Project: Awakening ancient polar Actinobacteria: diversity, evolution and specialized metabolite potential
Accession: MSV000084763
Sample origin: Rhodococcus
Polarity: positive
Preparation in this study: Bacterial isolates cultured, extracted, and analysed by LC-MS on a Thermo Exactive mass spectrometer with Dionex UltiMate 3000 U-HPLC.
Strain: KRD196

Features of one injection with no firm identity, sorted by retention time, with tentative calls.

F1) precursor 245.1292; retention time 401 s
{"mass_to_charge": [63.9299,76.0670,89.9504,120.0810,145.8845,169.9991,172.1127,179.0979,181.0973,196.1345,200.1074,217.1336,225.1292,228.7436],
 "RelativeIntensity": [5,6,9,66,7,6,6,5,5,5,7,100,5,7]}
Ion formula probably C14H17N2O2+. This scan alone may not settle the call. Estimated probability 0.85.
Peaks: m/z 120.0810 C8H10N+; m/z 172.1127 C12H14N+ loss of C2H3NO2; m/z 181.0973 C9H13N2O2+ loss of C5H4; m/z 200.1074 C13H14NO+ loss of CH3NO; m/z 217.1336 C13H17N2O+ loss of CO

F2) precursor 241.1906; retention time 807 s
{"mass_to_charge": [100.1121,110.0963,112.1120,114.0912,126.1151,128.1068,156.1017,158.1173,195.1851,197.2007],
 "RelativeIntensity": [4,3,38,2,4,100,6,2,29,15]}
Mass differences fit CO2 to 197.2007, CH2O2 to 195.1851.

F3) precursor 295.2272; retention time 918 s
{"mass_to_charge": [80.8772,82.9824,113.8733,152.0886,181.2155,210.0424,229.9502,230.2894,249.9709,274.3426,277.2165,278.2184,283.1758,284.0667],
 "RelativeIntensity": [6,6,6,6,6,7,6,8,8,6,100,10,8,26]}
Ion formula probably C18H31O3+. This ion alone may not settle the call. Estimated probability 0.66.
Peaks: m/z 277.2165 C18H29O2+ loss of H2O

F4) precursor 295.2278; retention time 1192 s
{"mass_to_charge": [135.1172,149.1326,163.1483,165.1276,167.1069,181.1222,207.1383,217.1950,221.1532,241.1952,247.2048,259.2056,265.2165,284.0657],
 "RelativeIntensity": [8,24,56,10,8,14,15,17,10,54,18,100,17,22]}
A weak lead: FA 18:3;O, C18H30O3, [M+H]+. Estimated probability 0.56.
Peaks: m/z 135.1172 C10H15+; m/z 149.1326 C11H17+; m/z 163.1483 C12H19+; m/z 165.1276 C11H17O+; m/z 167.1069 C10H15O2+; m/z 181.1222 C11H17O2+; m/z 207.1383 C13H19O2+ loss of C5H12O; m/z 217.1950 C16H25+ loss of C2H6O3; m/z 221.1532 C14H21O2+ loss of C4H10O; m/z 241.1952 C18H25+ loss of 3 H2O; m/z 259.2056 C18H27O+ loss of 2 H2O; m/z 265.2165 C17H29O2+ loss of CH2O

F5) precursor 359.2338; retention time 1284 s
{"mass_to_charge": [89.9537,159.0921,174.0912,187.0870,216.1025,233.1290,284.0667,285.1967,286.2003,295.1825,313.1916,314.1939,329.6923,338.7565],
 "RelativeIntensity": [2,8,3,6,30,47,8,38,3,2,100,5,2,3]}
[M+H]+ of C21H30N2O3; best candidate, uncertain: ethyl (2S)-3-(1H-indol-3-yl)-2-(octanoylamino)propanoate, CCCCCCCC(=O)NC(Cc1c[nH]c2ccccc12)C(=O)OCC. Estimated probability 0.58.
Structure candidates for C21H30N2O3 [M+H]+, most likely first: ethyl (2S)-3-(1H-indol-3-yl)-2-(octanoylamino)propanoate, CCCCCCCC(=O)NC(Cc1c[nH]c2ccccc12)C(=O)OCC 58%; none of these 42%
Peaks: m/z 159.0921 C10H11N2+; m/z 187.0870 C11H11N2O+; m/z 216.1025 C13H14NO2+; m/z 233.1290 C13H17N2O2+; m/z 285.1967 C18H25N2O+ loss of C3H6O2; m/z 313.1916 C19H25N2O2+ loss of C2H6O

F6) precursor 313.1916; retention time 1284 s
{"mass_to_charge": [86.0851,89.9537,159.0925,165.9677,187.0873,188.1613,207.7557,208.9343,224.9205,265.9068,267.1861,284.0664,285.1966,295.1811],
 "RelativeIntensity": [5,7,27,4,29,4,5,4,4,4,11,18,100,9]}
Ranked ion formulas (unconfirmed): C19H25N2O2+, score 0.85. If right, neutral C19H24N2O2, [M+H]+. Assuming C19H25N2O2+: fragments: 295.1811 C19H23N2O+, 285.1966 C18H25N2O+, 267.1861 C18H23N2+, 187.0873 C11H11N2O+, 159.0925 C10H11N2+. Mass differences fit CO to 285.1966, CH2O2 to 267.1861.

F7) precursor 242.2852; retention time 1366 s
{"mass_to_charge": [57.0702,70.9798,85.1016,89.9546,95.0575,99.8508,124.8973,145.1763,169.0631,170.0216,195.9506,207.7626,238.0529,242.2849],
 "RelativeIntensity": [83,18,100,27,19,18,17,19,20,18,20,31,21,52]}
The ion is C16H36N+.

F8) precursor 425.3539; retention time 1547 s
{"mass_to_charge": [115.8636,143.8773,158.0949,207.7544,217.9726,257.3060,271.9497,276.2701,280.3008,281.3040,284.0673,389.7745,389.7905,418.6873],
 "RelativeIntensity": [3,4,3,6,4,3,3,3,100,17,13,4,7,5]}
Ranked ion formulas (unconfirmed): C28H45N2O+, score 0.10.

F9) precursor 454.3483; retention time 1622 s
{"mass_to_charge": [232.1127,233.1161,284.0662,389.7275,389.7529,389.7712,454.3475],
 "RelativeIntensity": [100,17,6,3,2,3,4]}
Ranked ion formulas (unconfirmed): C33H44N+, score 0.40.

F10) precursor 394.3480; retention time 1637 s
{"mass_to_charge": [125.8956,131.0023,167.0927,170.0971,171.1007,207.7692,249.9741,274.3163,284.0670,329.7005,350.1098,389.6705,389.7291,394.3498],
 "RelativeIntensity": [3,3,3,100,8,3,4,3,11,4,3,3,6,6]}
Ion formula probably C28H44N+. Estimated probability 0.86.
Peaks: m/z 170.0971 C12H12N+; m/z 394.3498 C28H44N+ precursor

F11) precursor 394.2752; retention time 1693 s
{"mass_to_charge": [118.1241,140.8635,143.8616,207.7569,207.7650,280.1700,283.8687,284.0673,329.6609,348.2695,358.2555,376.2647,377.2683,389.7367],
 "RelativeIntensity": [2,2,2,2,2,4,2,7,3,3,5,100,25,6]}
Ranked ion formulas (unconfirmed): C26H36NO2+, score 0.74. If right, neutral C26H35NO2, [M+H]+. Mass differences fit H2O to 376.2647.

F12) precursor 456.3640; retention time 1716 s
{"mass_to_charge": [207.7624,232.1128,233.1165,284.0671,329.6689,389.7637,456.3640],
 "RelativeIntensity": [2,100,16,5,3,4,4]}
Ranked ion formulas (unconfirmed): C33H46N+, score 0.37.

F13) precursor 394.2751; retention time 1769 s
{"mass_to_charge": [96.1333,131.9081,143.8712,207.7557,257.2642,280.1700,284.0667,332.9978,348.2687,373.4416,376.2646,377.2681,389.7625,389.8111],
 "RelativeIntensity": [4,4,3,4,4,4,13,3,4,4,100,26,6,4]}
Ranked ion formulas (unconfirmed): C26H36NO2+, score 0.89. If right, neutral C26H35NO2, [M+H]+. Assuming C26H36NO2+: main product ions: 376.2646 C26H34NO+, 280.1700 C19H22NO+. Mass differences fit H2O to 376.2646.

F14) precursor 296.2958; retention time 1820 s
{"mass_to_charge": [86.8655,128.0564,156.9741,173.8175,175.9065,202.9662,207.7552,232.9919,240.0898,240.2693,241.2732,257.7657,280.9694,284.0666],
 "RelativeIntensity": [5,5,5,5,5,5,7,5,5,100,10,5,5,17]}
Ion formula probably C19H38NO+. Estimated probability 0.86.
Peaks: m/z 240.2693 C16H34N+ loss of C3H4O

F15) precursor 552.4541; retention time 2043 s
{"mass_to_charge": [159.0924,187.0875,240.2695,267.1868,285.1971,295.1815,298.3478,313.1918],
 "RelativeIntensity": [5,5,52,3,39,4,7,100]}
Ranked ion formulas (unconfirmed): C35H58N3O2+, score 0.42.

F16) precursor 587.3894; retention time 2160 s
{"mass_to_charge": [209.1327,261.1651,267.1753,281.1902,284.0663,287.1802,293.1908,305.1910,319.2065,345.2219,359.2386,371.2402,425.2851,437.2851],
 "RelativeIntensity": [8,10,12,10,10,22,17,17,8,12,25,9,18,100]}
Ranked ion formulas (unconfirmed): C42H51O2+, score 0.33.

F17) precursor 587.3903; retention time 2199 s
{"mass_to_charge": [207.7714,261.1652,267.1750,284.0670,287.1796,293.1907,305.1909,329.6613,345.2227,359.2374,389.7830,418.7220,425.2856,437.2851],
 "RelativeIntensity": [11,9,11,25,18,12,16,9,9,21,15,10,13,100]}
Ranked ion formulas (unconfirmed): C42H51O2+, score 0.54. If right, neutral C42H50O2, [M+H]+. Assuming C42H51O2+: assigned ions: 437.2851 C32H37O+, 425.2856 C31H37O+, 359.2374 C26H31O+, 345.2227 C25H29O+, 305.1909 C22H25O+, 293.1907 C21H25O+, 287.1796 C22H23+, 267.1750 C19H23O+, 261.1652 C20H21+.

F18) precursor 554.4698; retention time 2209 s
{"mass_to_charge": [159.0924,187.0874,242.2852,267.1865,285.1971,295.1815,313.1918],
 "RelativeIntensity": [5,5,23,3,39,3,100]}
Ranked ion formulas (unconfirmed): C35H60N3O2+, score 0.46.

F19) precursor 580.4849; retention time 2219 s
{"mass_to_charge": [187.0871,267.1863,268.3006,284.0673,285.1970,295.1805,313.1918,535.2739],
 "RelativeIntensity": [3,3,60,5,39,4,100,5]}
Ranked ion formulas (unconfirmed): C37H62N3O2+, score 0.34.
